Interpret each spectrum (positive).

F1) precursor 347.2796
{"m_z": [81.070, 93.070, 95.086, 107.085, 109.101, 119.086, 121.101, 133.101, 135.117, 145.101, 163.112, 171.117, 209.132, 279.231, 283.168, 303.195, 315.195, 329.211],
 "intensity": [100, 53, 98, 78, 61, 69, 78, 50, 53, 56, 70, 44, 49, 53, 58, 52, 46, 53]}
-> Ion formula probably C19H39O5+. Estimated probability 0.51. RT 601 s.
Peaks: 279.231: C18H31O2+ loss of CH8O3 | 171.117: C13H15+ | 163.112: C11H15O+ | 135.117: C10H15+ | 121.101: C9H13+ | 119.086: C9H11+ | 109.101: C8H13+ | 107.085: C8H11+ | 95.086: C7H11+ | 93.070: C7H9+ | 81.070: C6H9+

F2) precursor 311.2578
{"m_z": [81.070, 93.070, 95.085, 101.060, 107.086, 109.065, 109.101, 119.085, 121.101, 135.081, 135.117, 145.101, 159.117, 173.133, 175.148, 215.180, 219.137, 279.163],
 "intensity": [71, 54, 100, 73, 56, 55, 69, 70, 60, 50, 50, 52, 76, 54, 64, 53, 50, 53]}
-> Ion formula probably C19H35O3+. Estimated probability 0.85. RT 601 s.
Candidates for C19H34O3 [M+H]+, with the chance of each: S-Methoprene, COC(C)(C)CCCC(C)CC=CC(C)=CC(=O)OC(C)C, p=20% | none of these, p=80%
Peaks: 215.180: C16H23+ loss of C3H12O3 | 159.117: C12H15+ | 135.117: C10H15+ | 135.081: C9H11O+ | 121.101: C9H13+ | 119.085: C9H11+ | 109.101: C8H13+ | 109.065: C7H9O+ | 107.086: C8H11+ | 101.060: C5H9O2+ | 95.085: C7H11+ | 93.070: C7H9+ | 81.070: C6H9+

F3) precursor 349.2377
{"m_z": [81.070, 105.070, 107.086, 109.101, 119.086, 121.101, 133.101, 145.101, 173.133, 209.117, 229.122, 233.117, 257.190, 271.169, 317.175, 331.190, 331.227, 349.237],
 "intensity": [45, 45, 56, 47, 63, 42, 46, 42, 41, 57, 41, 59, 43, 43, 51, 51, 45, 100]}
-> C21H33O4+; most likely C21H32O4 as [M+H]+. No structure assigned. Estimated probability 0.85. RT 584 s.
Peaks: 349.237: C21H33O4+ (precursor) | 331.227: C21H31O3+ loss of H2O | 271.169: C18H23O2+ loss of C3H10O2 | 257.190: C18H25O+ loss of C3H8O3 | 233.117: C14H17O3+ | 209.117: C12H17O3+ | 173.133: C13H17+ | 121.101: C9H13+ | 119.086: C9H11+ | 109.101: C8H13+ | 107.086: C8H11+ | 105.070: C8H9+ | 81.070: C6H9+

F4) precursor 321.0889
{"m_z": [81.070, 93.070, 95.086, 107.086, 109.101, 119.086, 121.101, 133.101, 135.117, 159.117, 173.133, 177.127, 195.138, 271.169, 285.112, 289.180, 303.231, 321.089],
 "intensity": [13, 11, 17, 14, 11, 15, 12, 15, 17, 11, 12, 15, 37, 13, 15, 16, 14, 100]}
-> Losses from the precursor: HCl to 285.112. By mass alone: 173.133 C13H17+, 159.117 C12H15+, 135.117 C10H15+, 121.101 C9H13+, 119.086 C9H11+, 109.101 C8H13+, 107.086 C8H11+, 95.086 C7H11+, 93.070 C7H9+, 81.070 C6H9+. RT 612 s.

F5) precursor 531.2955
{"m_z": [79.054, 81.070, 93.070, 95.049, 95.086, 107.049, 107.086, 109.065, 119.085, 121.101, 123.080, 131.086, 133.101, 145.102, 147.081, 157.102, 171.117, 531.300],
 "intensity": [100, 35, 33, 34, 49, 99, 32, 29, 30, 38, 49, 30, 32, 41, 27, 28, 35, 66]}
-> Candidate ion formulas, none certain: C30H43O8+ (score 0.86, explains 100%). Under C30H43O8+: peaks explained: 171.117 C13H15+, 157.102 C12H13+, 147.081 C10H11O+, 131.086 C10H11+, 123.080 C8H11O+, 121.101 C9H13+, 119.085 C9H11+, 109.065 C7H9O+, 107.086 C8H11+, 107.049 C7H7O+, 95.086 C7H11+, 95.049 C6H7O+, 93.070 C7H9+, 81.070 C6H9+, 79.054 C6H7+. RT 596 s.

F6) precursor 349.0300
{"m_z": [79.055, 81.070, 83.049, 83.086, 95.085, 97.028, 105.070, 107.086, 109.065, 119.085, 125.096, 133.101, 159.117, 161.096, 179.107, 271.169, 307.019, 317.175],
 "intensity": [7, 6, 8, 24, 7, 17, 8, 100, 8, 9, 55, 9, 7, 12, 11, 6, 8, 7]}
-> Candidate ion formulas, none certain: C14H14BrN4O2+ (score 0.09, explains 81%). By mass alone: 125.096 C8H13O+, 119.085 C9H11+, 109.065 C7H9O+, 107.086 C8H11+, 105.070 C8H9+, 97.028 C5H5O2+, 95.085 C7H11+, 83.086 C6H11+, 83.049 C5H7O+, 81.070 C6H9+, 79.055 C6H7+. RT 570 s.

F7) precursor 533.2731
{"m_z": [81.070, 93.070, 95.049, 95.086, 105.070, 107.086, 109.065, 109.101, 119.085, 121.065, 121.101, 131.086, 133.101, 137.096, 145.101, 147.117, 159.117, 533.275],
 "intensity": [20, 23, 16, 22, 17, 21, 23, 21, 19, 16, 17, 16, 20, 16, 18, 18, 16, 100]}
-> C27H42NaO9+; most likely C27H42O9 as [M+Na]+. No structure assigned. This scan alone may not settle the call. Estimated probability 0.89. RT 585 s.
Peaks: 533.275: C27H42NaO9+ (precursor) | 159.117: C12H15+ | 147.117: C11H15+ | 137.096: C9H13O+ | 131.086: C10H11+ | 121.101: C9H13+ | 121.065: C8H9O+ | 119.085: C9H11+ | 109.101: C8H13+ | 109.065: C7H9O+ | 107.086: C8H11+ | 105.070: C8H9+ | 95.086: C7H11+ | 95.049: C6H7O+ | 93.070: C7H9+ | 81.070: C6H9+

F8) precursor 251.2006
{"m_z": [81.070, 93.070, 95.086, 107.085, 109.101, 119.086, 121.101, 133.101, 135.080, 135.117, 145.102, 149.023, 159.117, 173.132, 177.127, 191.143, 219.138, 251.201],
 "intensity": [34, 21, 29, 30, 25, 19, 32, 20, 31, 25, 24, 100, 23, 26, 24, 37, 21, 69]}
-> Ion formula C16H27O2+; adduct and structure open. Estimated probability 0.99. RT 603 s.
Peaks: 251.201: C16H27O2+ (precursor) | 191.143: C13H19O+ loss of C3H8O | 177.127: C12H17O+ loss of C4H10O | 173.132: C13H17+ loss of C3H10O2 | 135.117: C10H15+ | 135.080: C9H11O+ | 121.101: C9H13+ | 119.086: C9H11+ | 109.101: C8H13+ | 107.085: C8H11+ | 95.086: C7H11+ | 93.070: C7H9+ | 81.070: C6H9+

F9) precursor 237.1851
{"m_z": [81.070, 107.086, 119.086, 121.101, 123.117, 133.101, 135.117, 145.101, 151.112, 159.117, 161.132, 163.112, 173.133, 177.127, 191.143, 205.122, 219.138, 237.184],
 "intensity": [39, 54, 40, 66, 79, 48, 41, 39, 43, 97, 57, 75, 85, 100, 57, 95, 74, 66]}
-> C15H25O2+; most likely C15H24O2 as [M+H]+. No structure assigned. Estimated probability 0.82. RT 570 s.
Peaks: 237.184: C15H25O2+ (precursor) | 191.143: C13H19O+ loss of C2H6O | 177.127: C12H17O+ loss of C3H8O | 173.133: C13H17+ loss of C2H8O2 | 163.112: C11H15O+ loss of C4H10O | 161.132: C12H17+ loss of C3H8O2 | 159.117: C12H15+ loss of C3H10O2 | 151.112: C10H15O+ loss of C5H10O | 135.117: C10H15+ | 123.117: C9H15+ | 121.101: C9H13+ | 119.086: C9H11+ | 107.086: C8H11+ | 81.070: C6H9+

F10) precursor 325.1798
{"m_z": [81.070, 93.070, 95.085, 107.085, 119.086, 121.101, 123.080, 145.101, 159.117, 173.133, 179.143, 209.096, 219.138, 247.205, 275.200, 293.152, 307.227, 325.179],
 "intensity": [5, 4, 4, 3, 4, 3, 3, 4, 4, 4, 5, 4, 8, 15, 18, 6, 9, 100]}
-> Ion formula probably C21H25O3+. Possibly formed in the source. Estimated probability 0.89. RT 592 s.
Peaks: 325.179: C21H25O3+ (precursor) | 219.138: C14H19O2+ | 209.096: C15H13O+ | 179.143: C12H19O+ | 173.133: C13H17+ | 159.117: C12H15+ | 123.080: C8H11O+ | 121.101: C9H13+ | 119.086: C9H11+ | 107.085: C8H11+ | 95.085: C7H11+ | 93.070: C7H9+ | 81.070: C6H9+

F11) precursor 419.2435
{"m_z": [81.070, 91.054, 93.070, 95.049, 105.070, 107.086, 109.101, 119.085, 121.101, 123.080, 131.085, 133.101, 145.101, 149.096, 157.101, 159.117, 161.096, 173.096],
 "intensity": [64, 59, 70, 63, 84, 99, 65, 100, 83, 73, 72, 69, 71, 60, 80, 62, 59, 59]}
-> C24H35O6+; most likely C24H34O6 as [M+H]+. No structure assigned. Estimated probability 0.76. RT 571 s.
Peaks: 173.096: C12H13O+ | 161.096: C11H13O+ | 159.117: C12H15+ | 157.101: C12H13+ | 149.096: C10H13O+ | 131.085: C10H11+ | 123.080: C8H11O+ | 121.101: C9H13+ | 119.085: C9H11+ | 109.101: C8H13+ | 107.086: C8H11+ | 105.070: C8H9+ | 95.049: C6H7O+ | 93.070: C7H9+ | 91.054: C7H7+ | 81.070: C6H9+

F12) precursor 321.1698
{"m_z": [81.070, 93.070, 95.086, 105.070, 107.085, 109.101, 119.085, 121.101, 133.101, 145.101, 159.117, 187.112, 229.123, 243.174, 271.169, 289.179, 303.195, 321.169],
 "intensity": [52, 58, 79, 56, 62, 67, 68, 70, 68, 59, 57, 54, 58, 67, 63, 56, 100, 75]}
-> Ion formula C18H25O5+; adduct and structure open. Estimated probability 1.00. RT 580 s.
Peaks: 321.169: C18H25O5+ (precursor) | 243.174: C17H23O+ loss of CH2O4 | 229.123: C15H17O2+ loss of C3H8O3 | 187.112: C13H15O+ | 159.117: C12H15+ | 121.101: C9H13+ | 119.085: C9H11+ | 109.101: C8H13+ | 107.085: C8H11+ | 105.070: C8H9+ | 95.086: C7H11+ | 93.070: C7H9+ | 81.070: C6H9+

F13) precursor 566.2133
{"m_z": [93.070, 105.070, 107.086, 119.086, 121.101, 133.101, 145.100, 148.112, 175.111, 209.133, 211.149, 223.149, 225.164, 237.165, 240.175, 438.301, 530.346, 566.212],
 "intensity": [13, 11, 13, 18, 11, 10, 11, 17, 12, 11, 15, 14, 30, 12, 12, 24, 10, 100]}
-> By mass alone: 148.112 C10H14N+, 121.101 C9H13+, 119.086 C9H11+, 107.086 C8H11+, 105.070 C8H9+, 93.070 C7H9+. RT 576 s.

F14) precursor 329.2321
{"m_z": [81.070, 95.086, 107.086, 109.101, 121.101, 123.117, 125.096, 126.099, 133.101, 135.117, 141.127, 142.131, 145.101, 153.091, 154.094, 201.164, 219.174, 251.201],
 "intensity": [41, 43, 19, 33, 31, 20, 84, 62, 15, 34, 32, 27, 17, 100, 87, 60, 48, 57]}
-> Ion formula probably C18H33O5+. Estimated probability 0.82. RT 617 s.
Peaks: 251.201: C16H27O2+ loss of C2H6O3 | 219.174: C15H23O+ | 201.164: C15H21+ | 153.091: C9H13O2+ | 141.127: C9H17O+ | 135.117: C10H15+ | 125.096: C8H13O+ | 123.117: C9H15+ | 121.101: C9H13+ | 109.101: C8H13+ | 107.086: C8H11+ | 95.086: C7H11+ | 81.070: C6H9+

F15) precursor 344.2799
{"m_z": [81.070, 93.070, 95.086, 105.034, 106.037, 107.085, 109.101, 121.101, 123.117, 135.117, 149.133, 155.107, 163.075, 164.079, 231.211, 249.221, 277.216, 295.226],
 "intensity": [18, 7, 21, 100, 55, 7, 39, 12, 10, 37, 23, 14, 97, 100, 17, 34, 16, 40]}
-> C19H38NO4+; most likely C19H34O4 as [M+NH4]+. No structure assigned. This scan alone may not settle the call. Estimated probability 0.85. RT 619 s.
Peaks: 295.226: C18H31O3+ loss of CH7NO | 277.216: C18H29O2+ loss of CH9NO2 | 249.221: C17H29O+ loss of C2H9NO3 | 231.211: C17H27+ | 163.075: C10H11O2+ | 155.107: C9H15O2+ | 149.133: C11H17+ | 135.117: C10H15+ | 123.117: C9H15+ | 121.101: C9H13+ | 109.101: C8H13+ | 107.085: C8H11+ | 105.034: C7H5O+ | 95.086: C7H11+ | 93.070: C7H9+ | 81.070: C6H9+

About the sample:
Source given for the study: environmental samples
MS platform: Q Exactive
Extract: solid phase extraction (PPL), methanol
Method: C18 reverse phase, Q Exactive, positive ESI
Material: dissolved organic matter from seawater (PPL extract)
Data set: Lab ETNP 2017 and 2018
Accession: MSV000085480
